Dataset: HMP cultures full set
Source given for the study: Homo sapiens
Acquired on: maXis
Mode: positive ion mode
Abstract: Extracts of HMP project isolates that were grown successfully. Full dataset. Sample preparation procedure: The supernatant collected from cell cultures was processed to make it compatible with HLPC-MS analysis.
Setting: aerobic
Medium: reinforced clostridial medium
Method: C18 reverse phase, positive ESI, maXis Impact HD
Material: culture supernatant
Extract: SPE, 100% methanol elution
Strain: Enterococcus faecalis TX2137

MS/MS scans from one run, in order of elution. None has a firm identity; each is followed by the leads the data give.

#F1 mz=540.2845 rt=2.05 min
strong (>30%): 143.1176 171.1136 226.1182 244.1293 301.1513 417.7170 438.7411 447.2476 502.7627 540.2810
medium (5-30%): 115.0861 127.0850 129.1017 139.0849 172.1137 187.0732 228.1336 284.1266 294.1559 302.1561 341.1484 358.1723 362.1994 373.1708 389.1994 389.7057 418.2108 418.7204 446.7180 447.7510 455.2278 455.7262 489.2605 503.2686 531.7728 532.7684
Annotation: Low-mass fragments fit 115.0861 C5H11N2O+.

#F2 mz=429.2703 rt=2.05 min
strong (>30%): 203.1023 [C8H15N2O4+]
medium (5-30%): 86.0937 87.1005 101.0715 [C4H9N2O+] 172.0772 185.1283 [C9H17N2O2+] 199.1826 204.1039 227.1737 [C12H23N2O2+] 320.7031 367.1900
weak (<5%): 75.0529 84.0761 86.0590 [C4H8NO+] 88.0392 102.0765 118.0657 120.0790 157.0964 [C7H13N2O2+] 173.0849 175.1101 198.0719 200.0603 211.1216 229.1242 292.1702 308.1435 325.1554 341.1971 341.7167 367.6914 368.6848 377.1882 387.1851 392.2121 418.2062
Annotation: Best ion formula, uncertain: C20H37N4O6+.

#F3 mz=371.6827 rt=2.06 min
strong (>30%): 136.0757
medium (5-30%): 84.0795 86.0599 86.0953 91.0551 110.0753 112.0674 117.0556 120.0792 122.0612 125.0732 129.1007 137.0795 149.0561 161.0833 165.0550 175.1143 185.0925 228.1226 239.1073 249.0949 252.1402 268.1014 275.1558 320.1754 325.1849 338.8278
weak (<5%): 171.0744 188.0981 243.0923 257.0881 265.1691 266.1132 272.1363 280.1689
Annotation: Low-mass fragments fit 91.0551 C7H7+, 86.0953 C5H12N+, 86.0599 C4H8NO+, 84.0795 C5H10N+.

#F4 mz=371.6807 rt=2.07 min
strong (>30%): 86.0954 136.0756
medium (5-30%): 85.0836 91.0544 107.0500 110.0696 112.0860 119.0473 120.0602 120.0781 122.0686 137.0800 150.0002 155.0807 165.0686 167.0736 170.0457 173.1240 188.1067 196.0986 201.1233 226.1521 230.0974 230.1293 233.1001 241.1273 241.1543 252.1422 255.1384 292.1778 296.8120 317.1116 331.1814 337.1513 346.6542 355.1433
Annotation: Low-mass fragments fit 107.0500 C7H7O+, 91.0544 C7H7+, 86.0954 C5H12N+.

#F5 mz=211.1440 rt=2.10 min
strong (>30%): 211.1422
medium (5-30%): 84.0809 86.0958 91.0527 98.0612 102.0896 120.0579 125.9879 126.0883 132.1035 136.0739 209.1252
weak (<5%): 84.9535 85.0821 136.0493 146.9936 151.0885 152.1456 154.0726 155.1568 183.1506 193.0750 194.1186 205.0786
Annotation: Composition C11H19N2O2+; not identified further. This scan alone may not settle the call.

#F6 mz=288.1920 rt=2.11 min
strong (>30%): 86.0960 [C5H12N+]
medium (5-30%): 118.0860 [C5H12NO2+] 129.1012 [C6H13N2O+] 171.1133 [C8H15N2O2+] 175.1079 [C7H15N2O3+] 288.1906 [C13H26N3O4+ (precursor)]
weak (<5%): 87.1007 120.0830 132.1010 143.1165 [C7H15N2O+] 157.0965 [C7H13N2O2+] 172.1175 176.1092
Annotation: [M+H]+ of C13H25N3O4; a weak lead is Ile-Gly-Val, CCC(C)C(N)C(=O)NCC(=O)NC(C(=O)O)C(C)C or something close to it.
Possible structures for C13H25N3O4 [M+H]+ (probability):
- Ile-Gly-Val, CCC(C)C(N)C(=O)NCC(=O)NC(C(=O)O)C(C)C: 0.56
- Leu-Gly-Val, CC(C)CC(N)C(=O)NCC(=O)NC(C(=O)O)C(C)C: 0.06
- none of these: 0.38

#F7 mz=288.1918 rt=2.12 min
strong (>30%): 86.0959 [C5H12N+]
medium (5-30%): 118.0859 [C5H12NO2+] 129.1023 [C6H13N2O+] 143.1172 [C7H15N2O+] 171.1124 [C8H15N2O2+] 175.1078 [C7H15N2O3+] 288.1903 [C13H26N3O4+ (precursor)]
weak (<5%): 87.0989 110.0706 157.0963 172.1160 176.1103
Annotation: [M+H]+ of C13H25N3O4; a weak lead is Ile-Gly-Val, CCC(C)C(N)C(=O)NCC(=O)NC(C(=O)O)C(C)C or something close to it. Likely class: Polypeptides.
Possible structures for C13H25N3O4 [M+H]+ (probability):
- Ile-Gly-Val, CCC(C)C(N)C(=O)NCC(=O)NC(C(=O)O)C(C)C: 0.56
- Leu-Gly-Val, CC(C)CC(N)C(=O)NCC(=O)NC(C(=O)O)C(C)C: 0.06
- none of these: 0.38

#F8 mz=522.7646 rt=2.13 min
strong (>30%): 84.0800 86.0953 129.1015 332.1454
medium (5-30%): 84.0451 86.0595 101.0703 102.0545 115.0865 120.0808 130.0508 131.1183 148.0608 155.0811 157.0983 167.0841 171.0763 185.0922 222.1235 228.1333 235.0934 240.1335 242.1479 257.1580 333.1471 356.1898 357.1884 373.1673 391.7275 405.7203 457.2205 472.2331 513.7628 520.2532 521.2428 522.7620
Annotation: Low-mass fragments fit 131.1183 C6H15N2O+, 115.0865 C5H11N2O+, 102.0545 C4H8NO2+, 101.0703 C4H9N2O+, 86.0953 C5H12N+, 86.0595 C4H8NO+, 84.0800 C5H10N+, 84.0451 C4H6NO+.

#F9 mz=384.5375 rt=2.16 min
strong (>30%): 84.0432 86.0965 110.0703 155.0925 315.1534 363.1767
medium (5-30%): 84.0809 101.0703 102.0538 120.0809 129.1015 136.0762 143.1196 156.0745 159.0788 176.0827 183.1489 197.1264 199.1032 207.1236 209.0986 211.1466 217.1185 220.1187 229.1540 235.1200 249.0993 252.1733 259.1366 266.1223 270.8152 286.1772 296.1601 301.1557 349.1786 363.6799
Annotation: Low-mass fragments fit 136.0762 C8H10NO+, 102.0538 C4H8NO2+, 101.0703 C4H9N2O+, 86.0965 C5H12N+, 84.0809 C5H10N+.

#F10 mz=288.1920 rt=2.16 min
strong (>30%): 86.0964 [C5H12N+]
medium (5-30%): 79.0518 84.0472 84.0787 87.0995 110.0717 [C5H8N3+] 114.0656 [C4H8N3O+] 115.0826 116.0719 120.0462 120.0798 125.0669 127.0866 [C6H11N2O+] 129.1030 [C6H13N2O+] 130.0505 [C5H8NO3+] 132.1036 143.1169 [C7H15N2O+] 152.0471 156.0444 [C10H6NO+] 156.0805 [C11H10N+] 157.1031 159.0748 [C6H11N2O3+] 167.0796 171.1073 175.1069 [C7H15N2O3+] 203.1026 [C8H15N2O4+ (loss of C5H11N)] 209.1400 214.0531 226.1499 245.0938 245.1247 258.1389 264.1466 269.0999 277.1484 288.1941 [C13H26N3O4+ (precursor)]
Annotation: Best ion formula, uncertain: C13H26N3O4+.
Possible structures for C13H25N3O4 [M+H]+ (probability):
- Leu-Gly-Val, CC(C)CC(N)C(=O)NCC(=O)NC(C(=O)O)C(C)C: 0.13
- Gly-Ile-Val, CCC(C)C(NC(=O)CN)C(=O)NC(C(=O)O)C(C)C: 0.09
- Ile-Gly-Val, CCC(C)C(N)C(=O)NCC(=O)NC(C(=O)O)C(C)C: 0.07
- Gly-Val-Ile, CCC(C)C(NC(=O)C(NC(=O)CN)C(C)C)C(=O)O: 0.05
- Val-Gly-Ile, CCC(C)C(NC(=O)CNC(=O)C(N)C(C)C)C(=O)O: 0.04
- none of these: 0.62

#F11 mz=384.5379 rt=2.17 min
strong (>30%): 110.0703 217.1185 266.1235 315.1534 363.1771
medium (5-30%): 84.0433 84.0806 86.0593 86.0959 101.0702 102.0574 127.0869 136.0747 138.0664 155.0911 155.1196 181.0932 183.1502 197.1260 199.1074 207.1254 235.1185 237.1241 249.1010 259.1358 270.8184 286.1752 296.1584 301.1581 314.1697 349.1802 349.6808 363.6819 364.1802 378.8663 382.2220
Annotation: Low-mass fragments fit 127.0869 C6H11N2O+, 101.0702 C4H9N2O+, 86.0959 C5H12N+, 86.0593 C4H8NO+, 84.0806 C5H10N+.

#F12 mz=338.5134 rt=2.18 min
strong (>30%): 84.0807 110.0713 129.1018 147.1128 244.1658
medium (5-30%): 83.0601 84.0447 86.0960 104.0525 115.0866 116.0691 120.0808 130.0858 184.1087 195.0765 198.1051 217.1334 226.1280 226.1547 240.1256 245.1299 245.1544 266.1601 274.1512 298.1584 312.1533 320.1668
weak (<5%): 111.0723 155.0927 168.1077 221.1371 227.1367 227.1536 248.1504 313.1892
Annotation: Low-mass fragments fit 116.0691 C5H10NO2+, 115.0866 C5H11N2O+, 86.0960 C5H12N+, 84.0807 C5H10N+, 84.0447 C4H6NO+, 83.0601 C4H7N2+.

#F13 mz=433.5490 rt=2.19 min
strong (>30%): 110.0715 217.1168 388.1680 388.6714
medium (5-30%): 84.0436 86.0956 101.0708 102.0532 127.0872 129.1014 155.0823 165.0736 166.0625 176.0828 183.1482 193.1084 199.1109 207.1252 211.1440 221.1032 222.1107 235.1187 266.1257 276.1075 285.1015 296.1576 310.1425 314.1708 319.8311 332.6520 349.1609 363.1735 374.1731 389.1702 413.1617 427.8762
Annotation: Low-mass fragments fit 127.0872 C6H11N2O+, 101.0708 C4H9N2O+, 86.0956 C5H12N+.

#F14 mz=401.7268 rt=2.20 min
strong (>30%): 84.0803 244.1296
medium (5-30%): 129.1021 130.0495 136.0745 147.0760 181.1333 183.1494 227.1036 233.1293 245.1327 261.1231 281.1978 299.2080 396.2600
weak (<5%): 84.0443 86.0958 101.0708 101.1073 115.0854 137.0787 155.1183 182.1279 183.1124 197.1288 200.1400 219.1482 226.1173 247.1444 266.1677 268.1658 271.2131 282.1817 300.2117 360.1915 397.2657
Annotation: Low-mass fragments fit 130.0495 C5H8NO3+, 84.0803 C5H10N+.

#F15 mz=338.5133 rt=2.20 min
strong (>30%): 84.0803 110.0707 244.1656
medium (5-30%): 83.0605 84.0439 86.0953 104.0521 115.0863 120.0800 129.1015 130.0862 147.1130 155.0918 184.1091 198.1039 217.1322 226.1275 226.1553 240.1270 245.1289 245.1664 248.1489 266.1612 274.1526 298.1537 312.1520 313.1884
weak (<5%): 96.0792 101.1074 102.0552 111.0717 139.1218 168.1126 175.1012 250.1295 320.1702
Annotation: Low-mass fragments fit 115.0863 C5H11N2O+, 86.0953 C5H12N+, 84.0803 C5H10N+, 84.0439 C4H6NO+, 83.0605 C4H7N2+.

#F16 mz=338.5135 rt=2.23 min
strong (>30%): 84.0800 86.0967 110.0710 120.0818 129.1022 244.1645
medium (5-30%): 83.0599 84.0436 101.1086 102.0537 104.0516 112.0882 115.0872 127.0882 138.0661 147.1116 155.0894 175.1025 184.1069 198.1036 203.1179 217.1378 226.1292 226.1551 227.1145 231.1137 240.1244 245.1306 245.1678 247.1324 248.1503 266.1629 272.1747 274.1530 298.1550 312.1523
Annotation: Low-mass fragments fit 115.0872 C5H11N2O+, 102.0537 C4H8NO2+, 86.0967 C5H12N+, 84.0800 C5H10N+, 83.0599 C4H7N2+.
